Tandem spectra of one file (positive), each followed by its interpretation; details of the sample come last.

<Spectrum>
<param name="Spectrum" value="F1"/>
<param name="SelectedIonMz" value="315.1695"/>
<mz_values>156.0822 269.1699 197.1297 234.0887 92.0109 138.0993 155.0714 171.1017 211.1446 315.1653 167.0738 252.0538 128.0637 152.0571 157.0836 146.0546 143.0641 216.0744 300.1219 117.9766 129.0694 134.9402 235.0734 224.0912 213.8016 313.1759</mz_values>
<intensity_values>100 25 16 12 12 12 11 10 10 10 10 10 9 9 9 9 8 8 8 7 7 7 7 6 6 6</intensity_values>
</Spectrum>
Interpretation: Ion C18H23N2O3+, likely [M+H]+ of C18H22N2O3; structure open. RT = 3.6 min

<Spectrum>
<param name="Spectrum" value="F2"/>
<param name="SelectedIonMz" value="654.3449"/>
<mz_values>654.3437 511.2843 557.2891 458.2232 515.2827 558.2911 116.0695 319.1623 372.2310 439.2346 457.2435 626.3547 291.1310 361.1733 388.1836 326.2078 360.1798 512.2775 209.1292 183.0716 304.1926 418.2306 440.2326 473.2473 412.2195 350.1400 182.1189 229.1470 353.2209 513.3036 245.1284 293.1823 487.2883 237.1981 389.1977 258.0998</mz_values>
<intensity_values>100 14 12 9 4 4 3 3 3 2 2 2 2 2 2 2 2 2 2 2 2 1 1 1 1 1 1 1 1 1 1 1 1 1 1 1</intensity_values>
<assignment>"C32H49N5NaO8+ precursor" "" "C27H42N4NaO7+" "" "" "" "C5H10NO2+" "" "" "" "" "C31H49N5NaO7+" "" "" "" "" "" "" "" "" "" "" "" "" "" "" "" "" "" "" "" "" "" "" "" ""</assignment>
</Spectrum>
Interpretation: Ion C32H49N5NaO8+, likely [M+Na]+ of C32H49N5O8; structure open. Likely class: Carboxylic acids and derivatives. A better scan would help confirm this. RT = 3.2 min

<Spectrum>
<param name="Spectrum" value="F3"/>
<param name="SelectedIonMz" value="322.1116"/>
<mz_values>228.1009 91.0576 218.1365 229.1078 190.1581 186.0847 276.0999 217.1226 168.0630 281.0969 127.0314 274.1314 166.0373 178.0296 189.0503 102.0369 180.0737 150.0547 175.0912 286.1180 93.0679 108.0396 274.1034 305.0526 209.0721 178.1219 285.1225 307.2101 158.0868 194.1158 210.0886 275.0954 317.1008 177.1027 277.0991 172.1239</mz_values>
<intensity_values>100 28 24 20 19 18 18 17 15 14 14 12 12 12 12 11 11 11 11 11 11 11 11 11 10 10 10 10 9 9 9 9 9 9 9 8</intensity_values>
<assignment>"C14H14NO2+" "C4H11S+" "" "C14H15NO2+•" "C13H20N+" "" "" "C14H17O2+" "" "" "" "" "" "" "" "C4H8NS+" "" "C8H8NO2+" "" "" "" "" "" "" "" "C11H16NO+" "" "" "" "C11H16NO2+" "" "" "" "" "" ""</assignment>
</Spectrum>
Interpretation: Ion C16H20NO4S+, likely [M+H]+ of C16H19NO4S; structure open. A better scan would help confirm this. RT = 3.2 min.
Possible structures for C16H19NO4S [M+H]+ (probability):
  CSCCC(C(=O)O)N1C(=O)C2C3C=CC(C4CC34)C2C1=O 28%
  something else 72%

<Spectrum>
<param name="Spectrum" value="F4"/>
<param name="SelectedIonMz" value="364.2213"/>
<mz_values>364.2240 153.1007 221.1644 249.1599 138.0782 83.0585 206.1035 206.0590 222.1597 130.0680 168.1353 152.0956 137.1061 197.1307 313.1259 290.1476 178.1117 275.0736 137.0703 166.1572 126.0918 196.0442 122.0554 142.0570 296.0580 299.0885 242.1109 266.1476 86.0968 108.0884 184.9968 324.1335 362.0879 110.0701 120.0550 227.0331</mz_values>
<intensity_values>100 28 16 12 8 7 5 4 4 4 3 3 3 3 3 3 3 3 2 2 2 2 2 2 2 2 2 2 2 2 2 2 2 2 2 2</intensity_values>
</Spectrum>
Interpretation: Low-mass fragments fit 126.0918 C7H12NO+, 86.0968 C5H12N+. RT = 3.3 min

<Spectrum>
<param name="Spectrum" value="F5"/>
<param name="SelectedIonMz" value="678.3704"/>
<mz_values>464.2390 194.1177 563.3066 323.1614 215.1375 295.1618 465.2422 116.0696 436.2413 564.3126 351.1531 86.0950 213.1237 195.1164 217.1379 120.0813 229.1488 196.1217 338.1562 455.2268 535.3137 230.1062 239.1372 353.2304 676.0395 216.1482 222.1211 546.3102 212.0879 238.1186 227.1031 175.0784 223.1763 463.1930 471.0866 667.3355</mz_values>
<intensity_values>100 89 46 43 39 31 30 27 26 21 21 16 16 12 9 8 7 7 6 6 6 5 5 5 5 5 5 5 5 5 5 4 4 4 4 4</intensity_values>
<assignment>"C23H34N3O7+" "C11H16NO2+" "C28H43N4O8+" "" "C10H19N2O3+" "" "" "C5H10NO2+" "" "" "C17H23N2O6+" "C5H12N+" "C10H17N2O3+" "C15H15+" "" "C8H10N+" "" "" "C12H24N3O8+" "" "" "" "" "" "" "C13H18N3+" "" "" "C5H14N3O6+" "C11H16N3O3+" "C10H15N2O4+" "" "C8H23N4O3+" "C24H31O9+" "" ""</assignment>
</Spectrum>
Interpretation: Best ion formula, uncertain: C33H52N5O10+. RT = 3.3 min

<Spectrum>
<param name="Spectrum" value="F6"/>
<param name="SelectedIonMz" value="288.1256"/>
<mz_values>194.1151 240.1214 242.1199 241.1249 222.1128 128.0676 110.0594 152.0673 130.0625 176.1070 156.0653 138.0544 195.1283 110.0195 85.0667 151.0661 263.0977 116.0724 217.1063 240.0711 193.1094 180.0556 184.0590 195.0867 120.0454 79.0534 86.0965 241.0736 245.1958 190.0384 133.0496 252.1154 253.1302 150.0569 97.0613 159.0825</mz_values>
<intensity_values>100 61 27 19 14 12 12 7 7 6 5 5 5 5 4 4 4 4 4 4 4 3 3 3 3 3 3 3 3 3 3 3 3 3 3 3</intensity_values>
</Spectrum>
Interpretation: Ion C13H22NO4S+, likely [M+H]+ of C13H21NO4S; structure open. RT = 3.2 min

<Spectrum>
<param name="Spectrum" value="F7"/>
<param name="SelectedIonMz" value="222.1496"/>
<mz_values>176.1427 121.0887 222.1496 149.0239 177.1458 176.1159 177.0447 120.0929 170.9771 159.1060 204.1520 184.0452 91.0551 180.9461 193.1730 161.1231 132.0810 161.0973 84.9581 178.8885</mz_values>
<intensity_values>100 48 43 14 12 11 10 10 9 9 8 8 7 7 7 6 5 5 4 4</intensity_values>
<assignment>"C12H18N+" "C8H11N+•" "C13H20NO2+ precursor" "" "" "" "" "" "" "" "" "" "C7H7+" "" "" "" "C9H10N+" "" "" ""</assignment>
</Spectrum>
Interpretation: The ion is C13H20NO2+. Likely class: Carboxylic acids and derivatives. A better scan would help confirm this. RT = 3.6 min

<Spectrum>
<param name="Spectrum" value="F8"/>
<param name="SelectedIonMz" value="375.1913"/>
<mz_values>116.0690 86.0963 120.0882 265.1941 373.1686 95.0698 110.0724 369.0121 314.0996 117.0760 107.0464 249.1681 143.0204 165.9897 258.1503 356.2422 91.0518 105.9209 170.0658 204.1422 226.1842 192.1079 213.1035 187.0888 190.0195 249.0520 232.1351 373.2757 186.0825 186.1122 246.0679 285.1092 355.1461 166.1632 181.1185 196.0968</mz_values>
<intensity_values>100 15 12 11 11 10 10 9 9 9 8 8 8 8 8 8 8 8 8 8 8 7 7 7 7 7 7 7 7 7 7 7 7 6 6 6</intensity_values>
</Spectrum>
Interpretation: Ion C20H27N2O5+, likely [M+H]+ of C20H26N2O5; structure open. RT = 3.4 min

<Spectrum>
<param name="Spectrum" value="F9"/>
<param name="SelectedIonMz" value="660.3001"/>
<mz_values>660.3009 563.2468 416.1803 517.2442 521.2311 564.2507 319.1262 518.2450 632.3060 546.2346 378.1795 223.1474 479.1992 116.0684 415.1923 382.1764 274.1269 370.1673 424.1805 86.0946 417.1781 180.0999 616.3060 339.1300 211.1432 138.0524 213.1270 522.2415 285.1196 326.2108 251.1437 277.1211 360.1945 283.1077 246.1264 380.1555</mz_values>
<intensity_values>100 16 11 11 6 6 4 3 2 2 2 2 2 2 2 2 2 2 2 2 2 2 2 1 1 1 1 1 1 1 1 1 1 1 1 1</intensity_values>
<assignment>"C33H43N5NaO8+ precursor" "" "" "" "" "" "" "" "C32H43N5NaO7+" "" "" "C17H19+" "" "" "" "" "" "" "" "" "" "C8H15NNaO2+" "C32H43N5NaO6+" "" "C11H19N2O2+" "C5H9NNaO2+" "C15H17O+" "" "" "" "C18H19O+" "" "" "" "" ""</assignment>
</Spectrum>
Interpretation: Ion C33H43N5NaO8+, likely [M+Na]+ of C33H43N5O8; structure open. RT = 3.1 min

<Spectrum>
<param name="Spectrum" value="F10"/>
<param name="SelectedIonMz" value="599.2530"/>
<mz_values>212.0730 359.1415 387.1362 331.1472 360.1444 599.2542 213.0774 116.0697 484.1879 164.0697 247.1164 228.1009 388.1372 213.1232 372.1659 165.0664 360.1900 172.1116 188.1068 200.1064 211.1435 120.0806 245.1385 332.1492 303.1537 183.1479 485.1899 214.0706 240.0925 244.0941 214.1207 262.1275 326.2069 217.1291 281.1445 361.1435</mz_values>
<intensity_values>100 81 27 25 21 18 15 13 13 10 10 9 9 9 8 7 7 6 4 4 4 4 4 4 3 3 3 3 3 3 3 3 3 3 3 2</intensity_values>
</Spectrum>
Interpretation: Low-mass fragments fit 172.1116 C12H14N+, 116.0697 C5H10NO2+. RT = 3.0 min

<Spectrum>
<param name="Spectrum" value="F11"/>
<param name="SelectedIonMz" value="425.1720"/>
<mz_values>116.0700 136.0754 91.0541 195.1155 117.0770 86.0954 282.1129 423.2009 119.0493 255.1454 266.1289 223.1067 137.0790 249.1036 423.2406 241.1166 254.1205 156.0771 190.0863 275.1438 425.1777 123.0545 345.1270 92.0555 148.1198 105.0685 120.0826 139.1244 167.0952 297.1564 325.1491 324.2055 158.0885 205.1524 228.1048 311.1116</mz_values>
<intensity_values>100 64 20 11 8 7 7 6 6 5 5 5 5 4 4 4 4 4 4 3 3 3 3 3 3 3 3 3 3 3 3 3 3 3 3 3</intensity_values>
<assignment>"C5H10NO2+" "C8H10NO+" "C7H7+" "C15H15+" "" "C5H12N+" "C17H16NO3+" "" "C8H7O+" "" "" "C11H15N2O3+" "" "C16H13N2O+" "" "C11H17N2O4+" "" "" "" "" "" "" "" "" "" "" "" "" "" "" "" "" "" "" "" ""</assignment>
</Spectrum>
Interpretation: Ion C23H25N2O6+, likely [M+H]+ of C23H24N2O6; structure open. Likely class: Carboxylic acids and derivatives. RT = 3.1 min.
Possible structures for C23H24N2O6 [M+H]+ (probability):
  O=C(Cc1ccccc1)C(=O)NC(Cc1ccc(O)cc1)C(=O)N1CCCC1C(=O)O (in silico) 19%
  something else 81%

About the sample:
Study organism: Homo sapiens
Instrument: maXis
This injection: setting: anaerobic; strain: Clostridium cadaveris CC44 001G; extract: SPE, 100% methanol elution; medium: tryptic soy broth; material: culture supernatant; method: C18 reverse phase, positive ESI, maXis Impact HD
Dataset: HMP cultures full set
Keywords: bacteria, cultures, gut
